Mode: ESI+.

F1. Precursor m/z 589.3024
abundant, > 33 %	464.2181 [C31H30NO3+], 465.2241 [C28H33O6+], 466.2292
less abundant, 8–33 %	346.1912 [C24H26O2+•], 348.2062 [C24H28O2+•], 392.1978 [C28H26NO+], 406.2122 [C29H28NO+], 421.2349, 467.2356, 589.3024 [C33H41N4O6+ (precursor)]
low abundance, ≤ 8 %	333.1823 [C23H25O2+], 405.2046, 422.2406, 447.2143 [C28H31O5+]
Annotation?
C33H41N4O6+; most likely C33H40N4O6 as [M+H]+. No structure assigned. Likely class: Tetrapyrroles and derivatives. Eluted at 4.6 min.
Candidates for C33H40N4O6 [M+H]+, with the chance of each: CC=C1C(=CC2=NC(=Cc3[nH]c(CC4NC(=O)C(CC)=C4C)c(C)c3CCC(=O)O)C(CCC(=O)O)=C2C)NC(=O)C1C (in silico), p=0.13 | none of these, p=0.87

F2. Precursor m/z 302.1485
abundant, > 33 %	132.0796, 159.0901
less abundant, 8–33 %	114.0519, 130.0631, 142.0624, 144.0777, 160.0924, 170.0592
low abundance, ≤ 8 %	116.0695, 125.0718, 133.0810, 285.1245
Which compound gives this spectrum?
Tentative formulas, best first: C16H20N3O3+, score 0.78. The first would be C16H19N3O3 as [M+H]+. Under C16H20N3O3+: fragment formulas: 170.0592 C11H8NO+, 159.0901 C10H11N2+, 132.0796 C9H10N+, 130.0631 C9H8N+, 116.0695 C5H10NO2+. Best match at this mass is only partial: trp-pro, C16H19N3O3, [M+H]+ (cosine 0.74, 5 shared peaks). Eluted at 2.8 min.

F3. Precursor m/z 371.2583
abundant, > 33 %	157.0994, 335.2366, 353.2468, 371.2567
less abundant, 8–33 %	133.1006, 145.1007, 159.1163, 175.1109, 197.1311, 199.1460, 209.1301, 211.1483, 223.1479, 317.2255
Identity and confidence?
The ion is C24H35O3+. This scan alone may not settle the call. Eluted at 4.8 min.

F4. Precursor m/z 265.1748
abundant, > 33 %	84.0798 [C5H10N+], 86.0949 [C5H12N+], 98.0587 [C5H8NO+], 128.0692 [C6H10NO2+], 212.1268 [C11H18NO3+ loss of 2 H2O + NH3], 230.1010, 230.1378, 248.1115
less abundant, 8–33 %	87.0425 [C4H7O2+], 116.0684, 168.1009 [C9H14NO2+ loss of C2H11NO3], 182.0809, 194.0805, 194.1166 [C11H16NO2+ loss of H9NO3]
Which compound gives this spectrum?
Ion formula probably C11H25N2O5+. This scan alone may not settle the call. Eluted at 0.2 min.
Candidates for C11H24N2O5 [M+H]+, with the chance of each: NCCCCCNCC(=O)C(O)C(O)C(O)CO (in silico), p=0.10 | none of these, p=0.90

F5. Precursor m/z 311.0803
abundant, > 33 %	108.0430 [C6H6NO+], 156.0097 [C6H6NO2S+ from *S(=O)(=O)c1ccc(N)cc1], 156.0753 [C6H10N3O2+ from *Nc1cc(OC)nc(OC)n1]
less abundant, 8–33 %	154.0598 [C6H8N3O2+ from *Nc1cc(OC)nc(OC)n1], 218.0217 [C6H8N3O4S+ from *S(=O)(=O)Nc1cc(OC)nc(OC)n1], 245.1010 [C12H13N4O2+ loss of H2O2S], 311.0799 [C12H15N4O4S+ (precursor)]
low abundance, ≤ 8 %	92.0483 [C6H6N+ from *c1ccc(N)cc1], 141.0519, 155.0672, 157.0469, 157.0777, 173.0568
Annotation?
[M+H]+ of C12H14N4O4S, probably Sulfadimethoxine, COc1cc(NS(=O)(=O)c2ccc(N)cc2)nc(OC)n1. Likely class: Benzene and substituted derivatives. Eluted at 3.8 min.
Candidates for C12H14N4O4S [M+H]+, with the chance of each: Sulfadimethoxine, COc1cc(NS(=O)(=O)c2ccc(N)cc2)nc(OC)n1, p=0.79 | sulphamoprine, COc1cc(OC)nc(NS(=O)(=O)c2ccc(N)cc2)n1, p=0.09 | Sulfadoxine, COc1ncnc(NS(=O)(=O)c2ccc(N)cc2)c1OC, p=0.05 | none of these, p=0.07

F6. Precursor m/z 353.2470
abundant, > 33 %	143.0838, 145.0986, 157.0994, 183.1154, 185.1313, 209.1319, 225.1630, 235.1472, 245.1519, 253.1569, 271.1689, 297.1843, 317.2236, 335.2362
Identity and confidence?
Precursor loses 2 H2O to 317.2236. Fragments with one fitting formula: 157.0994 C12H13+, 143.0838 C11H11+. Formula: undetermined. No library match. Eluted at 4.8 min.

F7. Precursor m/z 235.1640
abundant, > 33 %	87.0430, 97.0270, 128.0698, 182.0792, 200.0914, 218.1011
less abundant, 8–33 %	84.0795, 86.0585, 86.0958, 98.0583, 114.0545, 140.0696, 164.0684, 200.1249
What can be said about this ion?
Precursor loses H2O + NH3 to 200.1249. Fragments with one fitting formula: 87.0430 C4H7O2+, 86.0958 C5H12N+, 84.0795 C5H10N+. Often a marker: 86.0958 (leucine or isoleucine immonium), 84.0795 (lysine or pipecolate immonium); isomers are possible. Formula: undetermined. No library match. Eluted at 0.2 min.

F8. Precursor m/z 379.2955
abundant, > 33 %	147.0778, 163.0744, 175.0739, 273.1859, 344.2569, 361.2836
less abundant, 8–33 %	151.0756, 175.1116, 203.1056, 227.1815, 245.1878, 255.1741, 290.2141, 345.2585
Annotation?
The ion is C22H39N2O3+. This scan alone may not settle the call. Eluted at 4.9 min.

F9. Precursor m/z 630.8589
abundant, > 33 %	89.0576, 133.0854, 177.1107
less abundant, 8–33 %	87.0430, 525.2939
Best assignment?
Fragments with one fitting formula: 133.0854 C6H13O3+, 87.0430 C4H7O2+. Often a marker: 133.0854 (polyethylene glycol unit); isomers are possible. Formula: undetermined. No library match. Eluted at 3.8 min.

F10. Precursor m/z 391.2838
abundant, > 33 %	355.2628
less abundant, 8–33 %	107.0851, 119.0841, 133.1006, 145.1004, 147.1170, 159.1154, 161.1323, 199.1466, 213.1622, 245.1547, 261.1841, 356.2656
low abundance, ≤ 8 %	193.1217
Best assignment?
The ion is C24H39O4+. This scan alone may not settle the call. Eluted at 5.2 min.

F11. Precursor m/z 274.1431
abundant, > 33 %	147.0429 [C9H7O2+], 161.0586 [C10H9O2+], 189.0529 [C11H9O3+ loss of C5H11N]
less abundant, 8–33 %	115.0528 [C9H7+], 123.0424 [C7H7O2+], 133.0639 [C9H9O+], 143.0469 [C10H7O+], 151.0993, 152.1063 [C9H14NO+], 171.0425 [C11H7O2+], 190.0574, 274.1437 [C16H20NO3+ (precursor)]
low abundance, ≤ 8 %	105.0674, 144.0529
Best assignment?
[M+H]+ of C16H19NO3; best candidate, uncertain: O=C(C=CC=Cc1ccc(O)c(O)c1)N1CCCCC1. Eluted at 4.3 min.
Candidates for C16H19NO3 [M+H]+, with the chance of each: O=C(C=CC=Cc1ccc(O)c(O)c1)N1CCCCC1, p=0.65 | O=C(C=CC=Cc1cccc(O)c1O)N1CCCCC1 (in silico), p=0.03 | none of these, p=0.32

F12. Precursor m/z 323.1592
abundant, > 33 %	136.0738 [C8H10NO+], 164.0688 [C9H10NO2+]
less abundant, 8–33 %	124.0737 [C7H10NO+], 182.0799 [C9H12NO3+]
low abundance, ≤ 8 %	125.0751, 137.0769, 165.0730
What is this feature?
Ion formula probably C16H23N2O5+. Eluted at 3.2 min.

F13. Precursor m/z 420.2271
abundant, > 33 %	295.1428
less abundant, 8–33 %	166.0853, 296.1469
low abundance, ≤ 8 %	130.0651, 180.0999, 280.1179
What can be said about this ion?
Ion formula probably C25H30N3O3+. Eluted at 5.0 min.

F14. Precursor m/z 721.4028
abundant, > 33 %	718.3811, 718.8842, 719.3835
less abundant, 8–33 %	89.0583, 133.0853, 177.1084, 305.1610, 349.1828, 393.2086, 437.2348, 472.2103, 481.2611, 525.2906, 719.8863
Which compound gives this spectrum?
Fragments with one fitting formula: 133.0853 C6H13O3+, 89.0583 C4H9O2+. Often a marker: 133.0853 (polyethylene glycol unit); isomers are possible. Formula: undetermined. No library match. Eluted at 4.0 min.

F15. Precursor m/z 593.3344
abundant, > 33 %	180.1008 [C10H14NO2+], 303.1692 [C20H21N3+•]
less abundant, 8–33 %	181.1041, 304.1732, 343.1658 [C24H23O2+], 344.1702 [C19H24N2O4+•], 468.2493 [C31H34NO3+]
low abundance, ≤ 8 %	124.0742 [C7H10NO+]
Which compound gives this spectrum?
[M+H]+ of C33H44N4O6; best candidate, uncertain: Urobilinogen, CCC1=C(C)C(Cc2[nH]c(Cc3[nH]c(CC4NC(=O)C(C)=C4CC)c(C)c3CCC(=O)O)c(CCC(=O)O)c2C)NC1=O. Likely class: Tetrapyrroles and derivatives. Eluted at 5.3 min.
Candidates for C33H44N4O6 [M+H]+, with the chance of each: Urobilinogen, CCC1=C(C)C(Cc2[nH]c(Cc3[nH]c(CC4NC(=O)C(C)=C4CC)c(C)c3CCC(=O)O)c(CCC(=O)O)c2C)NC1=O, p=0.65 | CCC1=C(C)C(Cc2[nH]c(Cc3[nH]c(CC4NC(=O)C(CC)=C4C)c(C)c3CCC(=O)O)c(CCC(=O)O)c2C)NC1=O, p=0.06 | none of these, p=0.29

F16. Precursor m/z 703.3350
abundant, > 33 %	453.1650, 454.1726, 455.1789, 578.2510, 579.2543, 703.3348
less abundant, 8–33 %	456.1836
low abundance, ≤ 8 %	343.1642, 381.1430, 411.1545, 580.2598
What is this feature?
Tentative formulas, best first: C41H48N2NaO7+, score 0.16. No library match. Eluted at 4.8 min.

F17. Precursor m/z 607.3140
abundant, > 33 %	148.0744 [C9H10NO+], 166.0854 [C9H12NO2+]
less abundant, 8–33 %	167.0884, 180.1007 [C10H14NO2+], 273.1586, 291.1684 [C16H23N2O3+], 357.1440
low abundance, ≤ 8 %	149.0763, 299.1359 [C17H19N2O3+], 301.1587, 303.1674 [C17H23N2O3+], 305.1486, 480.2111 [C31H30NO4+], 482.2277 [C31H32NO4+]
Which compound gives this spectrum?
C33H43N4O7+; most likely C33H42N4O7 as [M+H]+. No structure assigned. Likely class: Tetrapyrroles and derivatives. Eluted at 4.7 min.

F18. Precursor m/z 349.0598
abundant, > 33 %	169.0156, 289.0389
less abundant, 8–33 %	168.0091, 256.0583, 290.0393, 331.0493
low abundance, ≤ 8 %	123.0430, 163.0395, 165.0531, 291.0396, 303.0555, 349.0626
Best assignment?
C14H13N4O5S+; most likely C14H12N4O5S as [M+H]+. No structure assigned. Eluted at 2.5 min.

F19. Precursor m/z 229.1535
abundant, > 33 %	142.0846 [C7H12NO2+ loss of C4H9NO], 229.1533 [C11H21N2O3+ (precursor)]
less abundant, 8–33 %	70.0645 [C4H8N+], 114.0534 [C5H8NO2+]
low abundance, ≤ 8 %	96.0793 [C6H10N+], 124.0737 [C7H10NO+], 143.0887
What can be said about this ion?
[M]+ of C11H21N2O3; best candidate, uncertain: Tmap, CC(C(=O)N1CCCC1C(=O)[O-])[N+](C)(C)C. Eluted at 0.3 min.
Candidates, with the chance of each: Tmap, CC(C(=O)N1CCCC1C(=O)[O-])[N+](C)(C)C as [M]+, p=0.69 | C[N+](C)(C)CCC(=O)N1CCCC1C(=O)O as [M]+ (in silico), p=0.03 | none of these, p=0.28

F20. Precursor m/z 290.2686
abundant, > 33 %	242.2467 [C15H32NO+ loss of CH4O2]
less abundant, 8–33 %	88.0742 [C4H10NO+], 243.2527, 290.2662 [C16H36NO3+ (precursor)]
low abundance, ≤ 8 %	118.0828
Which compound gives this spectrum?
Ion formula probably C16H36NO3+. Eluted at 5.4 min.
Candidates for C16H36NO3 [M]+, with the chance of each: dodecyl-hydroxy-bis(2-hydroxyethyl)azanium, CCCCCCCCCCCC[N+](O)(CCO)CCO, p=0.43 | none of these, p=0.57

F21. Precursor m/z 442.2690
abundant, > 33 %	206.1161 [C12H16NO2+]
less abundant, 8–33 %	107.0477 [C7H7O+], 205.1320 [C12H17N2O+], 207.1194, 220.1346, 276.2044 [C16H26N3O+], 277.1906, 294.2164 [C18H30O3+•], 442.2693 [C25H36N3O4+ (precursor)]
low abundance, ≤ 8 %	149.0594, 425.2462
Best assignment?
C25H36N3O4+; most likely C25H35N3O4 as [M+H]+. No structure assigned. Likely class: Phenols. Eluted at 3.1 min.
Candidates for C25H35N3O4 [M+H]+, with the chance of each: NCCCCN(CCCNC(=O)CCc1ccc(O)cc1)C(=O)CCc1ccc(O)cc1 (in silico), p=0.11 | O=C(CCc1ccc(O)cc1)NCCCCNCCCNC(=O)CCc1ccc(O)cc1 (in silico), p=0.05 | none of these, p=0.84

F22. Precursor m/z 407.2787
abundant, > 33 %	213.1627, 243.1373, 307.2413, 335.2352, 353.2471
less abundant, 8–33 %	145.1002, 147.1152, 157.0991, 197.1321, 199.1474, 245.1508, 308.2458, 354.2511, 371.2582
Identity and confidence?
[M+H]+ of C24H38O5; best candidate, uncertain: 3-alpha-7-beta-12-keto, CC(CCC(=O)O)C1CCC2C3C(O)CC4CC(O)CCC4(C)C3CC(=O)C12C. Eluted at 4.9 min.

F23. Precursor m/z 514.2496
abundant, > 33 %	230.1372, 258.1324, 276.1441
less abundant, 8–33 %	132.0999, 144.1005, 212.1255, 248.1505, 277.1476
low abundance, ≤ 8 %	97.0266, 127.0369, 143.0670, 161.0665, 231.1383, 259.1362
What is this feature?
Fragments with one fitting formula: 144.1005 C7H14NO2+. Formula: undetermined. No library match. Eluted at 0.5 min.

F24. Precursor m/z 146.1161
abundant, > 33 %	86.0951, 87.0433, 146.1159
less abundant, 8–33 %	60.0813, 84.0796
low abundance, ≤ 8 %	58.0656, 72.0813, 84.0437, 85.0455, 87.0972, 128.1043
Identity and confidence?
Precursor loses C2H4O2 to 86.0951. Fragments with one fitting formula: 87.0433 C4H7O2+, 86.0951 C5H12N+, 84.0796 C5H10N+. Often a marker: 86.0951 (leucine or isoleucine immonium), 84.0796 (lysine or pipecolate immonium); isomers are possible. Formula: undetermined. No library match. Eluted at 0.2 min.

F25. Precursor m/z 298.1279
abundant, > 33 %	120.0788 [C8H10N+], 132.0796 [C9H10N+], 234.1116
less abundant, 8–33 %	91.0528 [C7H7+], 103.0525 [C8H7+], 130.0639 [C9H8N+], 131.0565, 144.0786 [C10H10N+], 156.0800 [C11H10N+], 162.0892 [C10H12NO+], 216.1013, 262.1053 [C14H16NO4+ loss of 2 H2O], 263.1112, 280.1181
Which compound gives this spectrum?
Ion formula probably C14H20NO6+. Another ion of the same compound would help confirm this. Eluted at 0.5 min.

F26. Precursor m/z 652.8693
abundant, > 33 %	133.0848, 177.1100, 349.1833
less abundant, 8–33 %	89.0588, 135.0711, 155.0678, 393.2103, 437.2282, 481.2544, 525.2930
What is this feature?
Fragments with one fitting formula: 133.0848 C6H13O3+, 89.0588 C4H9O2+. Often a marker: 133.0848 (polyethylene glycol unit), 89.0588 (polyethylene glycol unit); isomers are possible. Formula: undetermined. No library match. Eluted at 3.9 min.

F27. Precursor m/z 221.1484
abundant, > 33 %	126.0904 [C7H12NO+ loss of C2H9NO3], 168.0992, 186.1108 [C9H16NO3+ loss of H2O + NH3]
less abundant, 8–33 %	72.0800 [C4H10N+], 84.0790 [C5H10N+], 112.0742 [C6H10NO+], 114.0901 [C6H12NO+], 126.9743, 144.1004 [C7H14NO2+ loss of C2H7NO2], 144.9827, 150.0895 [C9H12NO+ loss of H9NO3], 162.9932, 190.9893, 204.1203 [C9H18NO4+ loss of NH3]
Best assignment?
Ion formula probably C9H21N2O4+. The call may need more than this one scan. Eluted at 0.2 min.
Candidates for C9H20N2O4 [M+H]+, with the chance of each: NCCCCNCC(=O)C(O)C(O)CO (in silico), p=0.13 | none of these, p=0.87

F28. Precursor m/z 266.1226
abundant, > 33 %	98.0587 [C5H8NO+], 128.0685 [C6H10NO2+], 230.1010 [C10H16NO5+ loss of 2 H2O], 248.1120
less abundant, 8–33 %	87.0426 [C4H7O2+], 97.0272 [C5H5O2+], 116.0686 [C5H10NO2+], 126.0538 [C6H8NO2+], 164.0686 [C9H10NO2+], 182.0809, 194.0815, 212.0901 [C10H14NO4+ loss of 3 H2O], 212.1259, 249.1163
What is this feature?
C10H20NO7+; most likely C10H19NO7 as [M+H]+. No structure assigned. This scan alone may not settle the call. Eluted at 0.3 min.
Candidates for C10H19NO7 [M+H]+, with the chance of each: 1-[(3-carboxypropyl)amino]-1-deoxy-fructofuranose, O=C(O)CCCNCC1(O)OC(CO)C(O)C1O, p=0.10 | none of these, p=0.90

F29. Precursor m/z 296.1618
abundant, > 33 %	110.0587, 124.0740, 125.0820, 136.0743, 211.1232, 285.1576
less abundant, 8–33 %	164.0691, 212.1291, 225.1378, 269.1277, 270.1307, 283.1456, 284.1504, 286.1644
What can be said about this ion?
Fragments with one fitting formula: 136.0743 C8H10NO+. Often a marker: 136.0743 (tyrosine immonium); isomers are possible. Formula: undetermined. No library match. Eluted at 4.1 min.

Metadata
Sample origin: Homo sapiens
Acquired on: impact
Treatment: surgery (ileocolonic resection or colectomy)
Material: feces
Clinical group: ulcerative colitis
Study: SEED Grants - IBD Fecal
Tags: GNPS, IBD, Fecal, Metabolomics
MassIVE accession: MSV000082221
